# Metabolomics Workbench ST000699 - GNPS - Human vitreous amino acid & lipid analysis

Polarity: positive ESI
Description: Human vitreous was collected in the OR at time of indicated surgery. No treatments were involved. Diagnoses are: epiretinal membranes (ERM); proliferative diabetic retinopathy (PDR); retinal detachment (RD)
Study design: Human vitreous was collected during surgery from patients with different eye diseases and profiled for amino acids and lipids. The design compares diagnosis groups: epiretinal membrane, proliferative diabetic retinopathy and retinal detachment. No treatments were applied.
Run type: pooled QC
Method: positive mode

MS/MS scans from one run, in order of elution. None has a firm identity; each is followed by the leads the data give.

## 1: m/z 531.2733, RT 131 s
119.086 69 C9H11+
133.065 13 C9H9O+
235.148 3 C18H19+
243.102 3
261.110 1
263.127 4 C15H19O4+
307.117 5 C16H19O6+
397.202 8 C24H29O5+
411.180 8 C24H27O6+
531.275 100 C33H39O6+ precursor
Result: Best ion formula, uncertain: C33H39O6+. This ion alone may not settle the call.

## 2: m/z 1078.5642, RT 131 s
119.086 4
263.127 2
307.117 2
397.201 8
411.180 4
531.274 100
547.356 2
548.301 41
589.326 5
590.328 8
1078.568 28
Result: Best ion formula, uncertain: C66H80NO12+. This ion alone may not settle the call. Much of the strong signal is not assigned to this ion.

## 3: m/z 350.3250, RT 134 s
89.061 26
133.087 9
151.096 100 C6H15O4+
333.302 26 C19H41O4+ (loss of NH3)
350.328 20 C19H44NO4+ precursor
Result: Tentatively 2-[2-(2-tridecoxyethoxy)ethoxy]ethanol, CCCCCCCCCCCCCOCCOCCOCCO or a related isomer (C19H40O4, [M+NH4]+). Class: Organooxygen compounds.
Possible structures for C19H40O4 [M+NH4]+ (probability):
2-[2-(2-tridecoxyethoxy)ethoxy]ethanol, CCCCCCCCCCCCCOCCOCCOCCO (0.51)
not listed (0.49)

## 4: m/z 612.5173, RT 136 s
185.117 2
263.237 3
277.218 2
279.233 11 C18H31O2+
295.194 19
296.199 14 C20H26NO+
297.242 4
313.204 8
314.209 6
315.253 3
375.369 2
391.357 15 C26H47O2+
403.358 2
405.374 9 C27H49O2+
417.336 2
421.368 2
429.380 2
435.346 10
447.377 2
463.380 2
477.392 3
523.448 2
525.364 2
541.466 6 C36H61O3+ (loss of H9NO3)
551.435 4
552.440 23
553.250 2
554.266 3
559.471 46 C36H63O4+ (loss of 2 H2O + NH3)
570.447 4
577.482 100 C36H65O5+ (loss of H2O + NH3)
595.494 55 C36H67O6+ (loss of NH3)
612.517 14 C36H70NO6+ precursor
Result: Ion C36H70NO6+, likely [M+NH4]+ of C36H66O6; structure open.

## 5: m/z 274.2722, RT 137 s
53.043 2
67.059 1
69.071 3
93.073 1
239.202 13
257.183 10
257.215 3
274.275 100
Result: Ion formula C16H36NO2+; adduct and structure open. This scan alone may not settle the call.

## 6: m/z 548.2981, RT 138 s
104.107 2
119.086 40 C9H11+
133.065 7 C9H9O+
235.149 2
263.127 12 C15H19O4+
307.117 4 C16H19O6+
343.311 2
397.200 12 C24H29O5+
411.178 4 C24H27O6+
488.284 10
489.285 40
531.275 100 C33H39O6+ (loss of NH3)
548.304 10 C33H42NO6+ precursor
Result: Best ion formula, uncertain: C33H42NO6+. This scan alone may not settle the call.

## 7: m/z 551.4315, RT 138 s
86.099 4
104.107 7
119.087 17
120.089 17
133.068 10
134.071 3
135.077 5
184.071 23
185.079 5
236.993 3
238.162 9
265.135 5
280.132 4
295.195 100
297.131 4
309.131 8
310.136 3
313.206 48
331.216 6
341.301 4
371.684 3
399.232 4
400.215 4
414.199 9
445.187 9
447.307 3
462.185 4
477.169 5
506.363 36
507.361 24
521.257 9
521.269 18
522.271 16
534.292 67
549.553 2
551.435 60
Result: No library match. Formula: undetermined. Fragments with one fitting formula: 119.087 C9H11+, 104.107 C5H14NO+.

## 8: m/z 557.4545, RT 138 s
59.062 8
242.178 3
301.212 100 C15H29N2O4+
371.228 4
428.757 15
429.257 15
437.210 17
455.222 11
487.157 2
498.280 2
498.303 9
515.223 4
522.420 9
522.436 6
540.328 3
540.430 10
557.447 78 C31H61N2O6+ precursor
Result: Best ion formula, uncertain: C31H61N2O6+. This ion alone may not settle the call.

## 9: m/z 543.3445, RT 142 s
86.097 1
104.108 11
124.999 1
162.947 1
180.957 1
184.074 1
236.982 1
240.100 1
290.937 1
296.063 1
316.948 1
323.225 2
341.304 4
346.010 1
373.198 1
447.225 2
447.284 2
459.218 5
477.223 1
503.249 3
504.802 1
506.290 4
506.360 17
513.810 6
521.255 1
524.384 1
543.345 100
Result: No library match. Formula: undetermined. Fragments with one fitting formula: 104.108 C5H14NO+, 86.097 C5H12N+.

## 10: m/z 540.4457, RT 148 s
89.061 8
133.086 17
177.112 8
221.138 2
239.149 2
283.176 3 C12H27O7+
327.202 58 C14H31O8+
480.208 1
505.424 1
523.419 15 C28H59O8+ (loss of NH3)
540.448 100 C28H62NO8+ precursor
Result: Ion C28H62NO8+, likely [M+NH4]+ of C28H58O8; structure open.
Possible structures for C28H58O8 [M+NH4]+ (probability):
CCCCCCCCCCCCCCOCCOCCOCCOCCOCCOCCOCCO (0.26)
CCCCCCCCCCCCC(C)OCCOCCOCCOCCOCCOCCOCCO (in silico) (0.06)
not listed (0.68)

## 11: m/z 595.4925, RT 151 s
123.116 3
147.116 3
245.229 5
263.247 3
279.235 14
280.239 3
281.245 5 C18H33O2+
297.241 5 C18H33O3+
305.243 3
307.259 3
315.255 4 C18H35O4+
316.200 23
320.260 4
391.354 11 C26H47O2+
403.352 3
405.372 22 C27H49O2+
417.333 7
421.368 5 C27H49O3+
435.345 13 C27H47O4+
448.348 3
450.373 3
463.377 6 C29H51O4+
523.447 5 C36H59O2+ (loss of H8O4)
524.449 3
535.244 11
535.301 4
541.461 7 C36H61O3+ (loss of 3 H2O)
542.461 7
542.484 3
559.468 45 C36H63O4+ (loss of 2 H2O)
560.475 58
577.411 4
577.481 100 C36H65O5+ (loss of H2O)
578.482 12
593.516 4
595.488 55 C36H67O6+ precursor
Result: Ion C36H67O6+, likely [M+H]+ of C36H66O6; structure open.

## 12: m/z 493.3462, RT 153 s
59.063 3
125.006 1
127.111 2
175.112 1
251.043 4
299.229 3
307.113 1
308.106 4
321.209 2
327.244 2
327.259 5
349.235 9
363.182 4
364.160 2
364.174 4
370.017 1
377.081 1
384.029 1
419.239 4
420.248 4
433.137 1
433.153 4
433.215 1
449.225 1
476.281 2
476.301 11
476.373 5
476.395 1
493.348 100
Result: Best ion formula, uncertain: C27H50NaO6+. This ion alone may not settle the call.

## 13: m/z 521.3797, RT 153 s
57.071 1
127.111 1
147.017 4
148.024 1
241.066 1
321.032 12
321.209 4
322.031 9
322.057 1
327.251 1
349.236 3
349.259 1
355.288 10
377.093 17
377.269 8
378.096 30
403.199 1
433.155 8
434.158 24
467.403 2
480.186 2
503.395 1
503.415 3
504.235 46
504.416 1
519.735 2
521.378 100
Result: Ion formula C29H54NaO6+; adduct and structure open. This ion alone may not settle the call. Much of the strong signal is not assigned to this ion.

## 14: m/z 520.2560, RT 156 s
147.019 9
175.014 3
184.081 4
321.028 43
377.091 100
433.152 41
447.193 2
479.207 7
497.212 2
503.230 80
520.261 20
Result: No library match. Candidate ion formulas, none certain: C31H35N3NaO3+ (86% of fragment height). Losses from the precursor: NH3 to 503.230.

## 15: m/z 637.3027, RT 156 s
337.023 6
393.086 7 C15H23O8P2+
469.118 4 C21H27O8P2+
525.180 22 C25H35O8P2+
581.242 66 C29H43O8P2+ (loss of C4H8)
637.303 100 C33H51O8P2+ precursor
Result: Best ion formula, uncertain: C33H51O8P2+. This ion alone may not settle the call.

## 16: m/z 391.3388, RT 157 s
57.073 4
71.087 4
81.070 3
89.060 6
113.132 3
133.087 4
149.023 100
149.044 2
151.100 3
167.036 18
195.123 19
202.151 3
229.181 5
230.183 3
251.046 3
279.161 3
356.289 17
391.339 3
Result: Best ion formula, uncertain: C22H47O5+. This ion alone may not settle the call.
